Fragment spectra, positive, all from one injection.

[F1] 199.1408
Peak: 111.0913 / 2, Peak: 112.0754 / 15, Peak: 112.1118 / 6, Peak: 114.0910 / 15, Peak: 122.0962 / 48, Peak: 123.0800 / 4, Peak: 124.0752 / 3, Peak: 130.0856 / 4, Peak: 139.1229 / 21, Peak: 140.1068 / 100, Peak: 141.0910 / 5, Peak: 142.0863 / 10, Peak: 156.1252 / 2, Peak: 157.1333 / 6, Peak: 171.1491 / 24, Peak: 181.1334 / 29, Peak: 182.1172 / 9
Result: No confident match or formula. RT 761 s.

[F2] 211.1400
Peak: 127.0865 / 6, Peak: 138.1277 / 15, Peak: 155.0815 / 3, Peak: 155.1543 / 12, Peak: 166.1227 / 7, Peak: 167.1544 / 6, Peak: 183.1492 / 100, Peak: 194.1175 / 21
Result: Small ions: 155.1543 C9H19N2+, 138.1277 C9H16N+. RT 767 s.

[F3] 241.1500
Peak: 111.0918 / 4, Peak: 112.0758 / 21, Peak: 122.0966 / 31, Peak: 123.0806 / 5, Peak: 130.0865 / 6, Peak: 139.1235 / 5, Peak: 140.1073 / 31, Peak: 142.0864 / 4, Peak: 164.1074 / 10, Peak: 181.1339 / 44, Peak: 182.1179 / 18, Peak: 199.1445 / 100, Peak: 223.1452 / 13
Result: Not annotated. RT 771 s.

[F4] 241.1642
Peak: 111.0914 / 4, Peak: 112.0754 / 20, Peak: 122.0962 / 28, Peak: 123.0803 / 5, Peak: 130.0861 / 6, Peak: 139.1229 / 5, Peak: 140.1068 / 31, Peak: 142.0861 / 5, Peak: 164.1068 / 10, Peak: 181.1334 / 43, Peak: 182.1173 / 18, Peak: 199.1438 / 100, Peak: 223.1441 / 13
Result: Tentative formulas, best first: C11H21N4O2+ (score 0.13, explains 92%). RT 778 s.

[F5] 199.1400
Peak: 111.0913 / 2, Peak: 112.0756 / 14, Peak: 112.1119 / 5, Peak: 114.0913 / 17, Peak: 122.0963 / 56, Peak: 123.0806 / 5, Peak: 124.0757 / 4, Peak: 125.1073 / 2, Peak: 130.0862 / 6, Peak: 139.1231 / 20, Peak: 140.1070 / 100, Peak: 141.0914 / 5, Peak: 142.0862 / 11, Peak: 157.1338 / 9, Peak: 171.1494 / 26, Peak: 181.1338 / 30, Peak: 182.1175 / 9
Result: No confident match or formula. RT 806 s.

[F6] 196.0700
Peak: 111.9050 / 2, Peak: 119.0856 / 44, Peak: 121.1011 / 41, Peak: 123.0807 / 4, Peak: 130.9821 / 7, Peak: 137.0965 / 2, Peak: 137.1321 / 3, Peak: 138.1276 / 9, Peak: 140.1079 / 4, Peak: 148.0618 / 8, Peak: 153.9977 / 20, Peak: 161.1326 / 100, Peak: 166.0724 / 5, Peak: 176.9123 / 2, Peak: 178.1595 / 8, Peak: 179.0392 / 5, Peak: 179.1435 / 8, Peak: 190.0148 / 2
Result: No annotation. RT 861 s.

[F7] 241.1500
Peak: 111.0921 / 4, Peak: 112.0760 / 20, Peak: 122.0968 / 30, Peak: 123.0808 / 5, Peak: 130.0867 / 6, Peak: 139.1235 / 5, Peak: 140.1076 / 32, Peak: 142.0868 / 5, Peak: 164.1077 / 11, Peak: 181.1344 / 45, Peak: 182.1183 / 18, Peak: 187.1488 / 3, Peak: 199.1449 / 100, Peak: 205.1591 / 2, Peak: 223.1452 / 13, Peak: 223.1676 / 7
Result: Not annotated. RT 873 s.

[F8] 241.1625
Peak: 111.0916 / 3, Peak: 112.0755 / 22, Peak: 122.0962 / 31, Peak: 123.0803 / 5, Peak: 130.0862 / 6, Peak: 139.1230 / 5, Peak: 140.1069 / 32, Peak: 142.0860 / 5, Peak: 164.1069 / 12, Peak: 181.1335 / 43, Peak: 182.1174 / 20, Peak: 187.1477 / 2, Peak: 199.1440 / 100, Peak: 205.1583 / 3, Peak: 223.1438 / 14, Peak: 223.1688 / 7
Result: No annotation. RT 875 s.

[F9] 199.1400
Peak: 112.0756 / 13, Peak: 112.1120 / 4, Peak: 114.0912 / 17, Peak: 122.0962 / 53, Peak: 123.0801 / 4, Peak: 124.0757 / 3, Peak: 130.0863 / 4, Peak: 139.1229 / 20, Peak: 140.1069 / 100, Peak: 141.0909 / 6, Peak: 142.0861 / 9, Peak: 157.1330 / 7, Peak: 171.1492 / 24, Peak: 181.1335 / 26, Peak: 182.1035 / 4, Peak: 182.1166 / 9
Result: Not annotated. RT 887 s.

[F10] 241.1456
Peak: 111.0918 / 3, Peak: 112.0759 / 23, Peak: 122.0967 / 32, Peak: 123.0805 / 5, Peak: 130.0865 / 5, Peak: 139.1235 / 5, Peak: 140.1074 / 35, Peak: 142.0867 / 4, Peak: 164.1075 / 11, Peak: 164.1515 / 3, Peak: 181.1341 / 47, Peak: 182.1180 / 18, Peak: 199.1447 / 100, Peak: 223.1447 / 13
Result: No annotation. RT 896 s.

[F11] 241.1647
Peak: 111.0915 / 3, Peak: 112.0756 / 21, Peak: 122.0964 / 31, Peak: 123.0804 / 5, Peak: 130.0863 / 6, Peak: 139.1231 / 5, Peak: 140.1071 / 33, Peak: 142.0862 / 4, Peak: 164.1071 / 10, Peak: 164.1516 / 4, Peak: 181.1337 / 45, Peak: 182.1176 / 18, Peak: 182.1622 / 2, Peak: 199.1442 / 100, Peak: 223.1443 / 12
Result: Tentative formulas, best first: C11H21N4O2+ (score 0.13, explains 82%). RT 913 s.

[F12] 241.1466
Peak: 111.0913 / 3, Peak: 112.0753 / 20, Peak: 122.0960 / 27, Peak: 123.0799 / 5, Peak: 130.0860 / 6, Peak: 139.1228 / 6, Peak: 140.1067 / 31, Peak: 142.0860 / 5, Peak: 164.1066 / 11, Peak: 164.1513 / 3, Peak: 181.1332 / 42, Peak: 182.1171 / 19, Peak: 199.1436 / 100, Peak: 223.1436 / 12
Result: No confident match or formula. RT 918 s.

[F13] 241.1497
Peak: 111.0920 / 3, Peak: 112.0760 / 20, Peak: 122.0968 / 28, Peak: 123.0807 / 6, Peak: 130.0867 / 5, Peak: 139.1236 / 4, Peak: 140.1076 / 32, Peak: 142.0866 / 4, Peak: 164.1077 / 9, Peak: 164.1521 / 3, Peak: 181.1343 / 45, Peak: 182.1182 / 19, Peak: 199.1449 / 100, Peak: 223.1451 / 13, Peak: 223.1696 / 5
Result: No confident match or formula. RT 926 s.

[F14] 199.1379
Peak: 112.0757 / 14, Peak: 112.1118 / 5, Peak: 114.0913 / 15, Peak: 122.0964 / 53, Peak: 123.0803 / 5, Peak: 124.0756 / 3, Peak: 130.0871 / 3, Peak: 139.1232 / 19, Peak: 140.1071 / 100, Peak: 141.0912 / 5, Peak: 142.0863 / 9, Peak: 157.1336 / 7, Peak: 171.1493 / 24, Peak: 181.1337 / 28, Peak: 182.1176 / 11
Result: Unknown. RT 950 s.

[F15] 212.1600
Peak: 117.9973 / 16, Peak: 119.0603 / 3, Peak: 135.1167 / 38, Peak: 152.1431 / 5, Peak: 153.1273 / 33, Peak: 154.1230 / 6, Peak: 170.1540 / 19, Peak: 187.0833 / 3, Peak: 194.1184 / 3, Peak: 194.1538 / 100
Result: Unknown. RT 968 s.

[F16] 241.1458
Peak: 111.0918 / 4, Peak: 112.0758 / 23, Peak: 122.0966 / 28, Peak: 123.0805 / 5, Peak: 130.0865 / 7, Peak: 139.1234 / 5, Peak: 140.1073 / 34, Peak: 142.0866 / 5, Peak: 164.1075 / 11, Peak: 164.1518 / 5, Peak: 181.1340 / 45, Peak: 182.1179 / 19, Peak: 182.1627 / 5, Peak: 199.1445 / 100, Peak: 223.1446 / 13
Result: Unknown. RT 978 s.

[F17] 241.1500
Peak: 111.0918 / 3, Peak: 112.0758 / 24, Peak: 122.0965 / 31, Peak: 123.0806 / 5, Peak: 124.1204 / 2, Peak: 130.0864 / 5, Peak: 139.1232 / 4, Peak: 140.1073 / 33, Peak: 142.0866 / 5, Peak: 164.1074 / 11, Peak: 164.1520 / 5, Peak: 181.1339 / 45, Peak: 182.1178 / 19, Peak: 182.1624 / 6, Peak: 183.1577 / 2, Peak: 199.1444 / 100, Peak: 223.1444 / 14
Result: Unknown. RT 1000 s.

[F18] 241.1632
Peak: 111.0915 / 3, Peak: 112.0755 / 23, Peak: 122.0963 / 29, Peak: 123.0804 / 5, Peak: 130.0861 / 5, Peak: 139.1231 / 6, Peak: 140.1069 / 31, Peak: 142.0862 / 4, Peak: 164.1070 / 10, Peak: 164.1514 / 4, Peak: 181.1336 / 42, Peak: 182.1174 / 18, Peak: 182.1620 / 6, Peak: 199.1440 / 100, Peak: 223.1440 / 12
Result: Unassigned. RT 1007 s.

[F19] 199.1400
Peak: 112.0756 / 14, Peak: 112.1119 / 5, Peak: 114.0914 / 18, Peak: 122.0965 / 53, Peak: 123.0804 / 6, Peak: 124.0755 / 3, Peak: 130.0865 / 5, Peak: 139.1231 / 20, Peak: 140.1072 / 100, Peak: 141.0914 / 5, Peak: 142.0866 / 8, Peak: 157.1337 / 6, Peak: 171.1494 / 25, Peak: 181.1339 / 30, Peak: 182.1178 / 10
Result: No confident match or formula. RT 1023 s.

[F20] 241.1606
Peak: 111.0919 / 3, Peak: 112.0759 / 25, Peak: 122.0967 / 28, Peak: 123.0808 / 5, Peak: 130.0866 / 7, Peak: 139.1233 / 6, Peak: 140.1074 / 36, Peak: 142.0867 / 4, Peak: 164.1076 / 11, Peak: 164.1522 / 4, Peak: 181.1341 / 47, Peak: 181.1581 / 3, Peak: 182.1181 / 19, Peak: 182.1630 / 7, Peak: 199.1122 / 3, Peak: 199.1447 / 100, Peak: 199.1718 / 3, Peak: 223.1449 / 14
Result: Unknown. RT 1030 s.

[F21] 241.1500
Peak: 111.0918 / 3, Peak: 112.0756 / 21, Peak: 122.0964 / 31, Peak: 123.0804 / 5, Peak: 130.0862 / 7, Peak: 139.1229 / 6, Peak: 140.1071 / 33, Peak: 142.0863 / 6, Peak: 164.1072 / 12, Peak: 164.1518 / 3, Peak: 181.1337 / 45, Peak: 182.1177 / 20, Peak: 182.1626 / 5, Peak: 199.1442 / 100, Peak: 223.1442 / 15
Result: Not annotated. RT 1050 s.

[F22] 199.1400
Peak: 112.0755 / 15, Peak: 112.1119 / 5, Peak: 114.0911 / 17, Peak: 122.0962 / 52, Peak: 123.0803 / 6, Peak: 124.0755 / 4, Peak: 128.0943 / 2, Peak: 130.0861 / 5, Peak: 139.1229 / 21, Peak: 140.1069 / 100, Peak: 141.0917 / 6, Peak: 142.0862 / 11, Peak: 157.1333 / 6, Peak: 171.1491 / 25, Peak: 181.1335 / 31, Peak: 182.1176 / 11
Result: Not annotated. RT 1077 s.

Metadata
Species: Actinomycetes
Preparation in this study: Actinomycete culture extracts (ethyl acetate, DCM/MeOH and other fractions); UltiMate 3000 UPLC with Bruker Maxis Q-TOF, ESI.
Run details: extract: dichloromethane/methanol
Study: T ISH SEVEN STRAIN MODELLING
